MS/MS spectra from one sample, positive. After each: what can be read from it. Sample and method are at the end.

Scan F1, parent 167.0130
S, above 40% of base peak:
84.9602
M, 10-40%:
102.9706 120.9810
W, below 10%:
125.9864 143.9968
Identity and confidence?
Likely inorganic or metal-containing ion. Retention time: 0.6 min.

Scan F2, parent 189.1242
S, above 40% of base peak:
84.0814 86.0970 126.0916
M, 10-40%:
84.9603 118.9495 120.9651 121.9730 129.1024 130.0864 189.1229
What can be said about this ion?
Precursor loses C2H4O2 to 129.1024. By mass alone: 130.0864 C6H12NO2+, 129.1024 C6H13N2O+, 126.0916 C7H12NO+, 86.0970 C5H12N+, 84.0814 C5H10N+. Possible markers: 86.0970 (leucine or isoleucine immonium), 84.0814 (lysine or pipecolate immonium). No confident formula. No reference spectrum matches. Retention time: 0.6 min.

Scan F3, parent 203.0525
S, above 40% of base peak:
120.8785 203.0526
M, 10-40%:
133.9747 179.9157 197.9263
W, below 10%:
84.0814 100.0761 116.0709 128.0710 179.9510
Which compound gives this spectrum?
Ion formula probably C6H12NaO6+. The call may need more than this one scan. Some main peaks are unassigned, so the spectrum may be mixed. Retention time: 0.7 min.

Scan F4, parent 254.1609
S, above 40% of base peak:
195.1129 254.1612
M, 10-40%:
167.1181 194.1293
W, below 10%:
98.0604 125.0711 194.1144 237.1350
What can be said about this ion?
[M+H]+ of C11H19N5O2; a weak lead is Verpacamide A, NC(N)=NCCCC1NC(=O)C2CCCN2C1=O or something close to it. Retention time: 0.9 min.
Candidates for C11H19N5O2 [M+H]+, with the chance of each: Verpacamide A, NC(N)=NCCCC1NC(=O)C2CCCN2C1=O, p=60% | none of these, p=40%
Assigned peaks: 167.1181 C9H15N2O+ (loss of C2H5N3O) | 194.1293 C10H16N3O+ (loss of CH4N2O) | 195.1129 C10H15N2O2+ (loss of CH5N3) | 237.1350 C11H17N4O2+ (loss of NH3) | 254.1612 C11H20N5O2+ precursor

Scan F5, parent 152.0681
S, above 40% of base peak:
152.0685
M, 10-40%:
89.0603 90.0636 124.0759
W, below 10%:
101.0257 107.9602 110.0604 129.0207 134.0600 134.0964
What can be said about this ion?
By mass alone: 110.0604 C6H8NO+, 89.0603 C4H9O2+. Possible markers: 89.0603 (polyethylene glycol unit). No confident formula. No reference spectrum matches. Retention time: 0.9 min.

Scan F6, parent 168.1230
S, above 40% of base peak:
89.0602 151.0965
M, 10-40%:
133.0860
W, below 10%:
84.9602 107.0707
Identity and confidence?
Likely Triethylene glycol, OCCOCCOCCO (C6H14O4, [M+NH4]+). Retention time: 1.0 min.
Candidates for C6H14O4 [M+NH4]+, with the chance of each: Triethylene glycol, OCCOCCOCCO, p=80% | none of these, p=20%
Assigned peaks: 89.0602 C4H9O2+ from *CCOCCO | 107.0707 C4H11O3+ from *OCCOCCO | 133.0860 C6H13O3+ (loss of H2O + NH3) | 151.0965 C6H15O4+ (loss of NH3)

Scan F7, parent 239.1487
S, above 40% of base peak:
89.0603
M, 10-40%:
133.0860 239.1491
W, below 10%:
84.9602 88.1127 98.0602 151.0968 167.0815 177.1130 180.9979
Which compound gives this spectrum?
Likely pentaethylene glycol, OCCOCCOCCOCCOCCO (C10H22O6, [M+H]+). Likely class: Organooxygen compounds. Retention time: 1.0 min.
Candidates for C10H22O6 [M+H]+, with the chance of each: pentaethylene glycol, OCCOCCOCCOCCOCCO, p=87% | none of these, p=13%
Assigned peaks: 89.0603 C4H9O2+ from *CCOCCO | 133.0860 C6H13O3+ from *CCOCCOCCO | 151.0968 C6H15O4+ from *OCCOCCOCCO | 239.1491 C10H23O6+ precursor

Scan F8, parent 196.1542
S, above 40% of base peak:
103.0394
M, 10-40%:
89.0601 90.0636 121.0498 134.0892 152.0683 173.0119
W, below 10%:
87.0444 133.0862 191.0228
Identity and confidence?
Ion formula probably C8H22NO4+. The call may need more than this one scan. Retention time: 1.1 min.
Candidates for C8H18O4 [M+NH4]+, with the chance of each: 2-[2-(2-Ethoxyethoxy)ethoxy]ethanol, CCOCCOCCOCCO, p=37% | none of these, p=63%
Assigned peaks: 87.0444 C4H7O2+ | 89.0601 C4H9O2+ | 103.0394 C4H7O3+ (loss of C4H15NO) | 133.0862 C6H13O3+ (loss of C2H9NO)

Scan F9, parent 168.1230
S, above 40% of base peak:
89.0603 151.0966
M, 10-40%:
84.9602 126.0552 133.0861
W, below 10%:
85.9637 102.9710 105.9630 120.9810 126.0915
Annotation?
Likely Triethylene glycol, OCCOCCOCCO (C6H14O4, [M+NH4]+). Retention time: 1.1 min.
Candidates for C6H14O4 [M+NH4]+, with the chance of each: Triethylene glycol, OCCOCCOCCO, p=80% | none of these, p=20%
Assigned peaks: 89.0603 C4H9O2+ from *CCOCCO | 133.0861 C6H13O3+ (loss of H2O + NH3) | 151.0966 C6H15O4+ (loss of NH3)

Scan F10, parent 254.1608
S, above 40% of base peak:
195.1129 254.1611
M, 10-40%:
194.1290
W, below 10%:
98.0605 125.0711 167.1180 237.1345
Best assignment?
[M+H]+ of C11H19N5O2; a weak lead is Verpacamide A, NC(N)=NCCCC1NC(=O)C2CCCN2C1=O or something close to it. Likely class: Carboxylic acids and derivatives. Retention time: 1.1 min.
Candidates for C11H19N5O2 [M+H]+, with the chance of each: Verpacamide A, NC(N)=NCCCC1NC(=O)C2CCCN2C1=O, p=60% | none of these, p=40%
Assigned peaks: 167.1180 C9H15N2O+ (loss of C2H5N3O) | 194.1290 C10H16N3O+ (loss of CH4N2O) | 195.1129 C10H15N2O2+ (loss of CH5N3) | 237.1345 C11H17N4O2+ (loss of NH3) | 254.1611 C11H20N5O2+ precursor

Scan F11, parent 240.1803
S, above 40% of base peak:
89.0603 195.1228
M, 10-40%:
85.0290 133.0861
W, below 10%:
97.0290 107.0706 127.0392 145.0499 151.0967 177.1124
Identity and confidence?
Tentatively 3,6,9,12-Tetraoxatetradecan-1-ol, CCOCCOCCOCCOCCO (C10H22O5, [M+NH4]+). Retention time: 1.1 min.
Candidates for C10H22O5 [M+NH4]+, with the chance of each: 3,6,9,12-Tetraoxatetradecan-1-ol, CCOCCOCCOCCOCCO, p=61% | none of these, p=39%
Assigned peaks: 85.0290 C4H5O2+ | 89.0603 C4H9O2+ | 107.0706 C4H11O3+ | 151.0967 C6H15O4+ (loss of C4H11NO) | 177.1124 C8H17O4+ (loss of C2H9NO) | 195.1228 C8H19O5+ (loss of C2H7N)

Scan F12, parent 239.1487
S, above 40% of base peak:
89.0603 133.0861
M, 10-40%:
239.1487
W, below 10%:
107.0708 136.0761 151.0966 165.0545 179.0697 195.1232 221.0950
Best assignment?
Likely pentaethylene glycol, OCCOCCOCCOCCOCCO (C10H22O6, [M+H]+). Retention time: 1.1 min.
Candidates for C10H22O6 [M+H]+, with the chance of each: pentaethylene glycol, OCCOCCOCCOCCOCCO, p=88% | none of these, p=12%
Assigned peaks: 89.0603 C4H9O2+ from *CCOCCO | 133.0861 C6H13O3+ from *CCOCCOCCO | 239.1487 C10H23O6+ precursor

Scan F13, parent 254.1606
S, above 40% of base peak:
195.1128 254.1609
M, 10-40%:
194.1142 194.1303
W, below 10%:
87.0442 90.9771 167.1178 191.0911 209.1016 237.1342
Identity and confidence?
[M+H]+ of C11H19N5O2; a weak lead is Verpacamide A, NC(N)=NCCCC1NC(=O)C2CCCN2C1=O or something close to it. Retention time: 1.2 min.
Candidates for C11H19N5O2 [M+H]+, with the chance of each: Verpacamide A, NC(N)=NCCCC1NC(=O)C2CCCN2C1=O, p=58% | none of these, p=42%
Assigned peaks: 87.0442 C4H7O2+ | 167.1178 C9H15N2O+ (loss of C2H5N3O) | 195.1128 C10H15N2O2+ (loss of CH5N3) | 237.1342 C11H17N4O2+ (loss of NH3) | 254.1609 C11H20N5O2+ precursor

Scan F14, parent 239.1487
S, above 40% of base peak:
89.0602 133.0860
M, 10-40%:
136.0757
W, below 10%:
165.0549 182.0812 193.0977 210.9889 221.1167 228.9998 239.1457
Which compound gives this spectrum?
Tentatively pentaethylene glycol, OCCOCCOCCOCCOCCO (C10H22O6, [M+H]+). Retention time: 1.2 min.
Candidates for C10H22O6 [M+H]+, with the chance of each: pentaethylene glycol, OCCOCCOCCOCCOCCO, p=54% | none of these, p=46%
Assigned peaks: 89.0602 C4H9O2+ | 133.0860 C6H13O3+

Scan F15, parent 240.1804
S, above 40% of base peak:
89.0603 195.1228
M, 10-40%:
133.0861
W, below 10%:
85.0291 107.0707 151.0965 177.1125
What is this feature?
Tentatively 3,6,9,12-Tetraoxatetradecan-1-ol, CCOCCOCCOCCOCCO (C10H22O5, [M+NH4]+). Retention time: 1.3 min.
Candidates for C10H22O5 [M+NH4]+, with the chance of each: 3,6,9,12-Tetraoxatetradecan-1-ol, CCOCCOCCOCCOCCO, p=62% | none of these, p=38%
Assigned peaks: 85.0291 C4H5O2+ | 89.0603 C4H9O2+ | 107.0707 C4H11O3+ | 151.0965 C6H15O4+ (loss of C4H11NO) | 177.1125 C8H17O4+ (loss of C2H9NO) | 195.1228 C8H19O5+ (loss of C2H7N)

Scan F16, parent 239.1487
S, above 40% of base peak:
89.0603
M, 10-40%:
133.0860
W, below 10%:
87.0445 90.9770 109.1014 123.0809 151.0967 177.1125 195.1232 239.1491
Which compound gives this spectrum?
Likely pentaethylene glycol, OCCOCCOCCOCCOCCO (C10H22O6, [M+H]+). Retention time: 1.3 min.
Candidates for C10H22O6 [M+H]+, with the chance of each: pentaethylene glycol, OCCOCCOCCOCCOCCO, p=88% | none of these, p=12%
Assigned peaks: 89.0603 C4H9O2+ from *CCOCCO | 133.0860 C6H13O3+ from *CCOCCOCCO | 151.0967 C6H15O4+ from *OCCOCCOCCO | 177.1125 C8H17O4+ from *CCOCCOCCOCCO | 239.1491 C10H23O6+ precursor

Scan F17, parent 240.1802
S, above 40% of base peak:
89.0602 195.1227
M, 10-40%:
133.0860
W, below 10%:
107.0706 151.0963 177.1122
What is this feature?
Tentatively 3,6,9,12-Tetraoxatetradecan-1-ol, CCOCCOCCOCCOCCO (C10H22O5, [M+NH4]+). Retention time: 1.4 min.
Candidates for C10H22O5 [M+NH4]+, with the chance of each: 3,6,9,12-Tetraoxatetradecan-1-ol, CCOCCOCCOCCOCCO, p=63% | none of these, p=37%
Assigned peaks: 89.0602 C4H9O2+ | 107.0706 C4H11O3+ | 151.0963 C6H15O4+ (loss of C4H11NO) | 177.1122 C8H17O4+ (loss of C2H9NO) | 195.1227 C8H19O5+ (loss of C2H7N)

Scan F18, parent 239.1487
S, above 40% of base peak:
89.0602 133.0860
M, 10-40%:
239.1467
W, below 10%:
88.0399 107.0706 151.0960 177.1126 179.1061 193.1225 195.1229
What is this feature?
Likely pentaethylene glycol, OCCOCCOCCOCCOCCO (C10H22O6, [M+H]+). Likely class: Organooxygen compounds. Retention time: 1.4 min.
Candidates for C10H22O6 [M+H]+, with the chance of each: pentaethylene glycol, OCCOCCOCCOCCOCCO, p=89% | none of these, p=11%
Assigned peaks: 89.0602 C4H9O2+ from *CCOCCO | 133.0860 C6H13O3+ from *CCOCCOCCO | 177.1126 C8H17O4+ from *CCOCCOCCOCCO | 195.1229 C8H19O5+ (loss of C2H4O) | 239.1467 C10H23O6+ precursor

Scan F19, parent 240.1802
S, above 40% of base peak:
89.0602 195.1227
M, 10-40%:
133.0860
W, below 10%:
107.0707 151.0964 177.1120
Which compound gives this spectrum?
Tentatively 3,6,9,12-Tetraoxatetradecan-1-ol, CCOCCOCCOCCOCCO (C10H22O5, [M+NH4]+). Likely class: Organooxygen compounds. Retention time: 1.5 min.
Candidates for C10H22O5 [M+NH4]+, with the chance of each: 3,6,9,12-Tetraoxatetradecan-1-ol, CCOCCOCCOCCOCCO, p=63% | none of these, p=37%
Assigned peaks: 89.0602 C4H9O2+ | 107.0707 C4H11O3+ | 151.0964 C6H15O4+ (loss of C4H11NO) | 177.1120 C8H17O4+ (loss of C2H9NO) | 195.1227 C8H19O5+ (loss of C2H7N)

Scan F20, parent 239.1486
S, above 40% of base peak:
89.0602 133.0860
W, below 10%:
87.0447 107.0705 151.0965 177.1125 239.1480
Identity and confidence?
Likely pentaethylene glycol, OCCOCCOCCOCCOCCO (C10H22O6, [M+H]+). Likely class: Organooxygen compounds. Retention time: 1.5 min.
Candidates for C10H22O6 [M+H]+, with the chance of each: pentaethylene glycol, OCCOCCOCCOCCOCCO, p=90% | none of these, p=10%
Assigned peaks: 89.0602 C4H9O2+ from *CCOCCO | 133.0860 C6H13O3+ from *CCOCCOCCO | 151.0965 C6H15O4+ from *OCCOCCOCCO | 239.1480 C10H23O6+ precursor

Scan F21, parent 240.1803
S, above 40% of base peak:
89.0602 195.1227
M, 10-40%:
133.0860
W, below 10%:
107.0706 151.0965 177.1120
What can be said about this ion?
Tentatively 3,6,9,12-Tetraoxatetradecan-1-ol, CCOCCOCCOCCOCCO (C10H22O5, [M+NH4]+). Likely class: Organooxygen compounds. Retention time: 1.5 min.
Candidates for C10H22O5 [M+NH4]+, with the chance of each: 3,6,9,12-Tetraoxatetradecan-1-ol, CCOCCOCCOCCOCCO, p=63% | none of these, p=37%
Assigned peaks: 89.0602 C4H9O2+ | 107.0706 C4H11O3+ | 151.0965 C6H15O4+ (loss of C4H11NO) | 177.1120 C8H17O4+ (loss of C2H9NO) | 195.1227 C8H19O5+ (loss of C2H7N)

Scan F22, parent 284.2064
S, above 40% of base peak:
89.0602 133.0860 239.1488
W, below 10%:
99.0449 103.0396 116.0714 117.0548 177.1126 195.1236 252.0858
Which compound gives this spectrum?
Tentatively 3,6,9,12,15-Pentaoxaheptadecan-1-ol, CCOCCOCCOCCOCCOCCO (C12H26O6, [M+NH4]+). Retention time: 1.6 min.
Candidates for C12H26O6 [M+NH4]+, with the chance of each: 3,6,9,12,15-Pentaoxaheptadecan-1-ol, CCOCCOCCOCCOCCOCCO, p=54% | none of these, p=46%
Assigned peaks: 89.0602 C4H9O2+ | 99.0449 C5H7O2+ | 103.0396 C4H7O3+ | 117.0548 C5H9O3+ | 133.0860 C6H13O3+ | 195.1236 C8H19O5+ (loss of C4H11NO) | 239.1488 C10H23O6+ (loss of C2H7N)

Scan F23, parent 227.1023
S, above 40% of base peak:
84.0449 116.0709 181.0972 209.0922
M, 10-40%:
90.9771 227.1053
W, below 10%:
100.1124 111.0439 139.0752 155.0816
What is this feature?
[M+H]+ of C10H14N2O4; a weak lead is PyroGlu-Pro, O=C1CCC(C(=O)N2CCCC2C(=O)O)N1 or something close to it. Retention time: 1.6 min.
Candidates for C10H14N2O4 [M+H]+, with the chance of each: PyroGlu-Pro, O=C1CCC(C(=O)N2CCCC2C(=O)O)N1, p=53% | CC1=NC(C(=O)N2CCCC2C(=O)O)CO1, p=5% | Cyclo(Pro-Glu), O=C(O)CCC1NC(=O)C2CCCN2C1=O, p=3% | none of these, p=39%
Assigned peaks: 84.0449 C4H6NO+ | 116.0709 C5H10NO2+ | 181.0972 C9H13N2O2+ (loss of CH2O2) | 209.0922 C10H13N2O3+ (loss of H2O) | 227.1053 C10H15N2O4+ precursor

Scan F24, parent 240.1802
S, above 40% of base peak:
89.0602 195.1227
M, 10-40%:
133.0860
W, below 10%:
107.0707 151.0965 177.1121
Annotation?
Tentatively 3,6,9,12-Tetraoxatetradecan-1-ol, CCOCCOCCOCCOCCO (C10H22O5, [M+NH4]+). Retention time: 1.6 min.
Candidates for C10H22O5 [M+NH4]+, with the chance of each: 3,6,9,12-Tetraoxatetradecan-1-ol, CCOCCOCCOCCOCCO, p=63% | none of these, p=37%
Assigned peaks: 89.0602 C4H9O2+ | 107.0707 C4H11O3+ | 151.0965 C6H15O4+ (loss of C4H11NO) | 177.1121 C8H17O4+ (loss of C2H9NO) | 195.1227 C8H19O5+ (loss of C2H7N)

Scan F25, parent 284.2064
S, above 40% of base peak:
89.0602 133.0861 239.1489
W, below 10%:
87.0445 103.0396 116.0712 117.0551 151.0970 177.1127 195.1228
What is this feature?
Tentatively 3,6,9,12,15-Pentaoxaheptadecan-1-ol, CCOCCOCCOCCOCCOCCO (C12H26O6, [M+NH4]+). Likely class: Organooxygen compounds. Retention time: 1.6 min.
Candidates for C12H26O6 [M+NH4]+, with the chance of each: 3,6,9,12,15-Pentaoxaheptadecan-1-ol, CCOCCOCCOCCOCCOCCO, p=54% | none of these, p=46%
Assigned peaks: 87.0445 C4H7O2+ | 89.0602 C4H9O2+ | 103.0396 C4H7O3+ | 117.0551 C5H9O3+ | 133.0861 C6H13O3+ | 151.0970 C6H15O4+ | 195.1228 C8H19O5+ (loss of C4H11NO) | 239.1489 C10H23O6+ (loss of C2H7N)

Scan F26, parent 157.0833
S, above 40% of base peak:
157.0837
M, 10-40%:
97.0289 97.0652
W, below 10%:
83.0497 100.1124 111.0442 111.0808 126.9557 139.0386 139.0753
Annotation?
By mass alone: 111.0442 C6H7O2+, 97.0289 C5H5O2+, 83.0497 C5H7O+. No confident formula. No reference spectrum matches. Retention time: 1.6 min.

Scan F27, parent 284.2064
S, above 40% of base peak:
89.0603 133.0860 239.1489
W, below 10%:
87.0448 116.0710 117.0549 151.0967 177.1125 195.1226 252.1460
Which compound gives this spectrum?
Tentatively 3,6,9,12,15-Pentaoxaheptadecan-1-ol, CCOCCOCCOCCOCCOCCO (C12H26O6, [M+NH4]+). Retention time: 1.7 min.
Candidates for C12H26O6 [M+NH4]+, with the chance of each: 3,6,9,12,15-Pentaoxaheptadecan-1-ol, CCOCCOCCOCCOCCOCCO, p=54% | none of these, p=46%
Assigned peaks: 89.0603 C4H9O2+ | 133.0860 C6H13O3+ | 151.0967 C6H15O4+ | 195.1226 C8H19O5+ (loss of C4H11NO) | 239.1489 C10H23O6+ (loss of C2H7N)

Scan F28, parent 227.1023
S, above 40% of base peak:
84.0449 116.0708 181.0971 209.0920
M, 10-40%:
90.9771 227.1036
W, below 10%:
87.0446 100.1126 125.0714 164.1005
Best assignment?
[M+H]+ of C10H14N2O4; a weak lead is PyroGlu-Pro, O=C1CCC(C(=O)N2CCCC2C(=O)O)N1 or something close to it. Retention time: 1.8 min.
Candidates for C10H14N2O4 [M+H]+, with the chance of each: PyroGlu-Pro, O=C1CCC(C(=O)N2CCCC2C(=O)O)N1, p=53% | CC1=NC(C(=O)N2CCCC2C(=O)O)CO1, p=5% | Cyclo(Pro-Glu), O=C(O)CCC1NC(=O)C2CCCN2C1=O, p=3% | none of these, p=39%
Assigned peaks: 84.0449 C4H6NO+ | 116.0708 C5H10NO2+ | 181.0971 C9H13N2O2+ (loss of CH2O2) | 209.0920 C10H13N2O3+ (loss of H2O) | 227.1036 C10H15N2O4+ precursor

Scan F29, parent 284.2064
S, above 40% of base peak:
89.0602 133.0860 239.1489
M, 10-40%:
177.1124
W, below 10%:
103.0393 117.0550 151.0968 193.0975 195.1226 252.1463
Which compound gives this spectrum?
Tentatively 3,6,9,12,15-Pentaoxaheptadecan-1-ol, CCOCCOCCOCCOCCOCCO (C12H26O6, [M+NH4]+). Likely class: Organooxygen compounds. Retention time: 1.8 min.
Candidates for C12H26O6 [M+NH4]+, with the chance of each: 3,6,9,12,15-Pentaoxaheptadecan-1-ol, CCOCCOCCOCCOCCOCCO, p=54% | none of these, p=46%
Assigned peaks: 89.0602 C4H9O2+ | 133.0860 C6H13O3+ | 195.1226 C8H19O5+ (loss of C4H11NO) | 239.1489 C10H23O6+ (loss of C2H7N)

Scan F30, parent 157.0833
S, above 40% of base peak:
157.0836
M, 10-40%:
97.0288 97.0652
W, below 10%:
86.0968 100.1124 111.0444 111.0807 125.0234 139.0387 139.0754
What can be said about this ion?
By mass alone: 111.0444 C6H7O2+, 97.0288 C5H5O2+. No confident formula. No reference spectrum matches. Retention time: 1.9 min.

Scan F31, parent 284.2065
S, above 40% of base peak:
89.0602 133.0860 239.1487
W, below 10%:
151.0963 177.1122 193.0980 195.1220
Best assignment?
Tentatively 3,6,9,12,15-Pentaoxaheptadecan-1-ol, CCOCCOCCOCCOCCOCCO (C12H26O6, [M+NH4]+). Retention time: 1.9 min.
Candidates for C12H26O6 [M+NH4]+, with the chance of each: 3,6,9,12,15-Pentaoxaheptadecan-1-ol, CCOCCOCCOCCOCCOCCO, p=55% | none of these, p=45%
Assigned peaks: 89.0602 C4H9O2+ | 133.0860 C6H13O3+ | 151.0963 C6H15O4+ | 239.1487 C10H23O6+ (loss of C2H7N)

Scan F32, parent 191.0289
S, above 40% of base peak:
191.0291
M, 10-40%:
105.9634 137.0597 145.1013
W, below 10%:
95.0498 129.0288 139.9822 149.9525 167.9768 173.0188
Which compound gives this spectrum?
Precursor loses H2O to 173.0188. No confident formula. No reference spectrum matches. Retention time: 2.0 min.

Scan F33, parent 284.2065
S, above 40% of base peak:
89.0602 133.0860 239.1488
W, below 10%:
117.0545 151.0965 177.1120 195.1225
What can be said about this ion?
Tentatively 3,6,9,12,15-Pentaoxaheptadecan-1-ol, CCOCCOCCOCCOCCOCCO (C12H26O6, [M+NH4]+). Likely class: Organooxygen compounds. Retention time: 2.0 min.
Candidates for C12H26O6 [M+NH4]+, with the chance of each: 3,6,9,12,15-Pentaoxaheptadecan-1-ol, CCOCCOCCOCCOCCOCCO, p=55% | none of these, p=45%
Assigned peaks: 89.0602 C4H9O2+ | 133.0860 C6H13O3+ | 151.0965 C6H15O4+ | 239.1488 C10H23O6+ (loss of C2H7N)

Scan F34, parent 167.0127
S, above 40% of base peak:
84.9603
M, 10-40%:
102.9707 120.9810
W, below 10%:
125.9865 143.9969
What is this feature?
Likely inorganic or metal-containing ion. Retention time: 2.0 min.

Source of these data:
MS platform: Q Exactive
Study design: Dissolved organic matter was collected from seawater at reef and nearshore sites around Aruba to profile its chemistry by untargeted mass spectrometry. Reef and nearshore site types are compared, with extraction and analysis blanks included.
Run type: blank
Method: C18 reverse phase, Q Exactive
Project: DOM samples from Aruba 2019
Keywords: dissolved organic matter
